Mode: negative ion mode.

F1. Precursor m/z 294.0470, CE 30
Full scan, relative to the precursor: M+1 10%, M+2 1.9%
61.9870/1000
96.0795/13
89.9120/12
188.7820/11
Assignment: Reads as inorganic or metal-containing ion. Retention time: 2.0 min.

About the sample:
Sample origin: Arabidopsis thaliana
MS platform: Thermo Q Exactive HF hybrid Orbitrap
Method: HILIC amide, negative mode
Material: plant tissue
Title: Arabidopsis Nit1 knockout metabolomics
Accession: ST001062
